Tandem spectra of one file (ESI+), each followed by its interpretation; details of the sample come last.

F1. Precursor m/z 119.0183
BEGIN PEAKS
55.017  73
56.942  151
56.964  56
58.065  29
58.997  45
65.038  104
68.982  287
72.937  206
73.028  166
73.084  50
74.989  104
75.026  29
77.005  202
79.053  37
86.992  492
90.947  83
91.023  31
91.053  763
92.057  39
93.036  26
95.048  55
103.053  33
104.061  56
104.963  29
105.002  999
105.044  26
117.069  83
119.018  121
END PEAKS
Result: Probably not a sample metabolite as such: magnesium adduct ion, MgC2H7O4+. (p = 0.87). Eluted at 1.4 min.

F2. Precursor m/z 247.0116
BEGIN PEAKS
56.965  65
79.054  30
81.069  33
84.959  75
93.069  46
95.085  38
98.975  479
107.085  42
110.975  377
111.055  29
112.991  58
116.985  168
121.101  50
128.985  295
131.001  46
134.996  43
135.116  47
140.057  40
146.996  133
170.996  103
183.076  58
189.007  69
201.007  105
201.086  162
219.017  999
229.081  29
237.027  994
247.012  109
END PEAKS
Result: Probably not a sample metabolite as such: calcium adduct ion, CaC7H11O7+. (p = 0.86). Eluted at 1.4 min.

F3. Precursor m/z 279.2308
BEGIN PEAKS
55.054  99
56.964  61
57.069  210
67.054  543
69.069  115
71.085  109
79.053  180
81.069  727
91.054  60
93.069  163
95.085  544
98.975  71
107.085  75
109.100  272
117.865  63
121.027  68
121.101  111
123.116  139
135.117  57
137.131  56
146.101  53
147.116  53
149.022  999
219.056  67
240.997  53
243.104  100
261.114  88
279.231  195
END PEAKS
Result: The ion is C18H31O2+. Class: Fatty Acyls. (p = 1.00). Eluted at 1.5 min.
Peaks: 55.054 C4H7+; 57.069 C4H9+; 67.054 C5H7+; 69.069 C5H9+; 71.085 C5H11+; 79.053 C6H7+; 81.069 C6H9+ loss of C12H22O2; 91.054 C7H7+ loss of C11H24O2; 93.069 C7H9+ loss of C11H22O2; 95.085 C7H11+ loss of C11H20O2; 107.085 C8H11+ loss of C10H20O2; 109.100 C8H13+ loss of C10H18O2; 121.101 C9H13+ loss of C9H18O2; 123.116 C9H15+ loss of C9H16O2; 135.117 C10H15+ loss of C8H16O2; 137.131 C10H17+ loss of C8H14O2; 147.116 C11H15+ loss of C7H16O2; 279.231 C18H31O2+ precursor

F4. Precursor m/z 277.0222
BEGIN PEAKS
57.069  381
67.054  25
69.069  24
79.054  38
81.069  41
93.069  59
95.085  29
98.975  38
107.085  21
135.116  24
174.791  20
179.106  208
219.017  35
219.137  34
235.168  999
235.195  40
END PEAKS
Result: Small ions: 57.069 C4H9+. No formula scored well. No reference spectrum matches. Eluted at 1.4 min.

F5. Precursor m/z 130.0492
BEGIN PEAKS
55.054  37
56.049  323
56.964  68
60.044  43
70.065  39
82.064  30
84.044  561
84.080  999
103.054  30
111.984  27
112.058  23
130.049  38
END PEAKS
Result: Likely formula C5H7NO3 ([M+H]+, ion C5H8NO3+). Eluted at 1.4 min.

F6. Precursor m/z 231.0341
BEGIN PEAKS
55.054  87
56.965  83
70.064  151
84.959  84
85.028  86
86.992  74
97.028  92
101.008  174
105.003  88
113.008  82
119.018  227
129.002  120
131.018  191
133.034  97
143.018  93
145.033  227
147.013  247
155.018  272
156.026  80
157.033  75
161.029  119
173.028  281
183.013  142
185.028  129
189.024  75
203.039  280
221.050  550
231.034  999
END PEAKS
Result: Losses from the precursor: CO to 203.039, CH2O2 to 185.028, C2H2O3 to 157.033, C3H2O3 to 145.033. No formula scored well. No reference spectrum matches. Eluted at 1.4 min.

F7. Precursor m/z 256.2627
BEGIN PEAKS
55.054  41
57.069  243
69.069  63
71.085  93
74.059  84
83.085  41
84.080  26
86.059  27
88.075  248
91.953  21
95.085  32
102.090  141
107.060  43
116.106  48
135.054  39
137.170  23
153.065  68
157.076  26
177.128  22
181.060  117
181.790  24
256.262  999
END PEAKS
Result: [M+H]+ of C16H33NO; probably Palmitamide, CCCCCCCCCCCCCCCC(N)=O or a near isomer. Class: Fatty Acyls. (p = 0.84). Eluted at 1.4 min.
Peaks: 55.054 C4H7+; 57.069 C4H9+ loss of C12H25NO; 69.069 C5H9+ loss of C11H25NO; 71.085 C5H11+ loss of C11H23NO; 74.059 C3H8NO+ loss of C13H26; 83.085 C6H11+ loss of C10H23NO; 84.080 C5H10N+ loss of C11H24O; 86.059 C4H8NO+ loss of C12H26; 88.075 C4H10NO+ loss of C12H24; 95.085 C7H11+ loss of C9H23NO; 102.090 C5H12NO+ loss of C11H22; 116.106 C6H14NO+ loss of C10H20; 256.262 C16H34NO+ precursor
Chance of each structure for C16H33NO [M+H]+: Palmitamide, CCCCCCCCCCCCCCCC(N)=O 84%; other 16%

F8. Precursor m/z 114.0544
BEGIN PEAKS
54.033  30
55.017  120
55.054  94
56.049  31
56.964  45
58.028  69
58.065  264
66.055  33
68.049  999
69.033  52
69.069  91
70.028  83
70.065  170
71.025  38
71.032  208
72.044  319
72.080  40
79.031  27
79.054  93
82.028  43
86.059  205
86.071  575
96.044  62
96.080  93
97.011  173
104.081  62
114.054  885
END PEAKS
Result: Likely formula C5H7NO2 ([M+H]+, ion C5H8NO2+). (p = 0.87). Eluted at 1.4 min.
Peaks: 55.017 C3H3O+ loss of C2H5NO; 55.054 C4H7+ loss of CHNO2; 58.028 C2H4NO+ loss of C3H4O; 58.065 C3H8N+ loss of C2O2; 68.049 C4H6N+ loss of CH2O2; 69.033 C4H5O+ loss of CH3NO; 70.028 C3H4NO+ loss of C2H4O; 70.065 C4H8N+ loss of CO2; 72.044 C3H6NO+ loss of C2H2O; 82.028 C4H4NO+ loss of CH4O; 86.059 C4H8NO+ loss of CO; 96.044 C5H6NO+ loss of H2O; 114.054 C5H8NO2+ precursor

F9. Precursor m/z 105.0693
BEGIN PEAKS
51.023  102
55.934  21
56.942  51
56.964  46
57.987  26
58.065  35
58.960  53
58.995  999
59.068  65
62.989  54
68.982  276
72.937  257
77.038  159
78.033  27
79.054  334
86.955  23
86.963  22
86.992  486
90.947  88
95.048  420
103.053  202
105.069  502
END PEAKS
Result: Tentative composition C8H9+. Some main peaks are unassigned, so the spectrum may be mixed. Eluted at 1.5 min.

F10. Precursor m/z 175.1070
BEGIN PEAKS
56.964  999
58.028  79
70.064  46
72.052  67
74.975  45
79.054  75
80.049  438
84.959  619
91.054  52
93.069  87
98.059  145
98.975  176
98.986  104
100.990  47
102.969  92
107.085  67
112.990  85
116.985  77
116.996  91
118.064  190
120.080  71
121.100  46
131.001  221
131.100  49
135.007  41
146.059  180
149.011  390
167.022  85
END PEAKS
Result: The ion is C7H15N2O3+. A better scan would help confirm this. Some main peaks are unassigned, so the spectrum may be mixed. Eluted at 1.4 min.

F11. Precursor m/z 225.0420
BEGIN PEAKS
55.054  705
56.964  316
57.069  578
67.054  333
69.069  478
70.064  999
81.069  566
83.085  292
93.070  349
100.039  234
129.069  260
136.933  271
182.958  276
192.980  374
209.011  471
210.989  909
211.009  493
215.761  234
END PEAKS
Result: Small ions: 93.070 C7H9+, 83.085 C6H11+, 81.069 C6H9+, 70.064 C4H8N+, 69.069 C5H9+, 67.054 C5H7+, 57.069 C4H9+, 55.054 C4H7+. No formula scored well. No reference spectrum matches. Eluted at 1.4 min.

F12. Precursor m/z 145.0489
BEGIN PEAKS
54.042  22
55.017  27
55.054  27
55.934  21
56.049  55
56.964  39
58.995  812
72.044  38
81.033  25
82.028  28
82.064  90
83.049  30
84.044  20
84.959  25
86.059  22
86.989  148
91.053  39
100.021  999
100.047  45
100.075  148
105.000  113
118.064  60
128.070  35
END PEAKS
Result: Tentative composition C6H9O4+. A better scan would help confirm this. Some main peaks are unassigned, so the spectrum may be mixed. Eluted at 1.4 min.

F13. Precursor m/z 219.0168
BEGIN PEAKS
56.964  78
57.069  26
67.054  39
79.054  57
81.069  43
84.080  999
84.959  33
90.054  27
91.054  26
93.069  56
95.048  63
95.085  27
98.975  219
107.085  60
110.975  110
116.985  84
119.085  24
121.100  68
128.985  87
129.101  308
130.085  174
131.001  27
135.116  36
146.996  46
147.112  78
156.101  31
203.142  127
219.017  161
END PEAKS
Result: No formula scored well. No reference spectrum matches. Eluted at 1.4 min.

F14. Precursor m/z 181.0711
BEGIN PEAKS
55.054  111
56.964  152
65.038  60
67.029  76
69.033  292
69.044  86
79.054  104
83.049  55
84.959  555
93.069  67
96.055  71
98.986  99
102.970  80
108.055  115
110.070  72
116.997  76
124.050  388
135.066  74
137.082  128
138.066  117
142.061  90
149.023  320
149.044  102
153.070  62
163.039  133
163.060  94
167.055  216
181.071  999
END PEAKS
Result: Likely formula C7H8N4O2 ([M+H]+, ion C7H9N4O2+). (p = 0.72). Eluted at 1.4 min.
Peaks: 55.054 C4H7+ loss of C3H2N4O2; 65.038 C5H5+ loss of C2H4N4O2; 67.029 C3H3N2+ loss of C4H6N2O2; 69.033 C4H5O+ loss of C3H4N4O; 69.044 C3H5N2+ loss of C4H4N2O2; 83.049 C5H7O+ loss of C2H2N4O; 96.055 C4H6N3+ loss of C3H3NO2; 108.055 C5H6N3+ loss of C2H3NO2; 110.070 C5H8N3+ loss of C2HNO2; 124.050 C5H6N3O+ loss of C2H3NO; 135.066 C6H7N4+ loss of CH2O2; 137.082 C6H9N4+ loss of CO2; 138.066 C6H8N3O+ loss of HNCO; 142.061 C5H8N3O2+ loss of C2HN; 149.044 C6H5N4O+ loss of CH4O; 163.060 C7H7N4O+ loss of H2O; 167.055 C6H7N4O2+ loss of CH2; 181.071 C7H9N4O2+ precursor
Chance of each structure for C7H8N4O2 [M+H]+: Paraxanthine, Cn1c(O)nc2ncn(C)c2c1=O 22%; Theophylline, Cn1c(=O)c2[nH]cnc2n(C)c1=O 15%; Theobromine, Cn1cnc2c1c(=O)[nH]c(=O)n2C 5%; other 58%

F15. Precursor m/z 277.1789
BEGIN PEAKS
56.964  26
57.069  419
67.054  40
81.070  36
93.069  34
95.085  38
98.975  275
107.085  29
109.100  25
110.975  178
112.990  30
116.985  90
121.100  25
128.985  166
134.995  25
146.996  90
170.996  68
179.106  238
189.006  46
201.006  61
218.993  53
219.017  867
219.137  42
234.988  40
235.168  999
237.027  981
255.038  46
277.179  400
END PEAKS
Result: Tentative composition C17H25O3+. Some main peaks are unassigned, so the spectrum may be mixed. Eluted at 1.4 min.

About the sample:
Organism or sample type: Homo sapiens
Acquired on: Orbitrap Fusion Lumos
Method: C18 HSS T3, positive mode
Group: suite 2 material C
Material: plasma (NIST RM 8231 suite)
Extract: cold ethanol protein precipitation
Title: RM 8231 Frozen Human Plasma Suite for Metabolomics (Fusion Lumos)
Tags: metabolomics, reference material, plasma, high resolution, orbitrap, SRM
